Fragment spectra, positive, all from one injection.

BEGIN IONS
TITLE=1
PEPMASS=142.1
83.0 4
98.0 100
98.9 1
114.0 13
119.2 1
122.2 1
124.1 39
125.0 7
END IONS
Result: Tentative composition C6H12N3O+. A better scan would help confirm this. Retention time: 14.8 min. CE 35.

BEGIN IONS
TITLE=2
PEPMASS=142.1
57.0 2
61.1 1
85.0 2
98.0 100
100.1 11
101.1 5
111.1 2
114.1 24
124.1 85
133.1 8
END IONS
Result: Tentative composition C6H12N3O+. A better scan would help confirm this. Retention time: 14.7 min. CE 35.

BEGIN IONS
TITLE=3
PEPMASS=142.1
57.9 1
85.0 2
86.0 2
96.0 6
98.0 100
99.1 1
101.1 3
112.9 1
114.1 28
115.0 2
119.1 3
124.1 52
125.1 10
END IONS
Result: Tentative composition C6H12N3O+. A better scan would help confirm this. (p = 0.72). Retention time: 14.7 min. CE 35.
Candidates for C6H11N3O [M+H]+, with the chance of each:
- Histidinol, NC(CO)Cc1c[nH]cn1: 0.07
- Cc1nn(C)c(CO)c1N (in silico): 0.03
- (4-amino-1,5-dimethylimidazol-2-yl)methanol, Cc1c(N)nc(CO)n1C: 0.03
- not listed: 0.87

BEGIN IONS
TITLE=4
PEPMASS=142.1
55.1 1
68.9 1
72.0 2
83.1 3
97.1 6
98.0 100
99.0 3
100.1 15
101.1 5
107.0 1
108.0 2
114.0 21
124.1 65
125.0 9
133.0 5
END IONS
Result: Tentative composition C6H12N3O+. A better scan would help confirm this. Retention time: 14.8 min. CE 35.

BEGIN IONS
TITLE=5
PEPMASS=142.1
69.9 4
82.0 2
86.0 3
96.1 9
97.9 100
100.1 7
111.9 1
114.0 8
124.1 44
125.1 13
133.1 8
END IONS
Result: Tentative composition C6H12N3O+. A better scan would help confirm this. Retention time: 15.1 min. CE 35.

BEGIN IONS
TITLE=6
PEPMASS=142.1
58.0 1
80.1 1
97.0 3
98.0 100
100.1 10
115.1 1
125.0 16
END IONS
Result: Tentative composition C6H12N3O+. A better scan would help confirm this. Retention time: 14.7 min. CE 35.

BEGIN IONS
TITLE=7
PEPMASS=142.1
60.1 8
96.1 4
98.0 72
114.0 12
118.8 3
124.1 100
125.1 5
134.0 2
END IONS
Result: Tentative composition C6H12N3O+. (p = 0.73). Retention time: 14.6 min. CE 35.
Candidates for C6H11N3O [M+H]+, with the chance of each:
- Histidinol, NC(CO)Cc1c[nH]cn1: 0.12
- Cc1nn(C)c(CO)c1N (in silico): 0.05
- (4-amino-1,5-dimethylimidazol-2-yl)methanol, Cc1c(N)nc(CO)n1C: 0.04
- not listed: 0.79

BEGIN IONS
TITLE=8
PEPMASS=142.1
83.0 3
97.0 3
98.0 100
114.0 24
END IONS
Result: Tentative composition C6H12N3O+. A better scan would help confirm this. Retention time: 14.6 min. CE 35.

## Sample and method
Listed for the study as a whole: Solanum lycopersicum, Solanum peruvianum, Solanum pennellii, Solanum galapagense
MS platform: LTQ-FT (Thermo Fisher Scientific)
This injection: organism: Solanum lycopersicum; tissue: fruit; cultivar: Micro-Tom
Dataset: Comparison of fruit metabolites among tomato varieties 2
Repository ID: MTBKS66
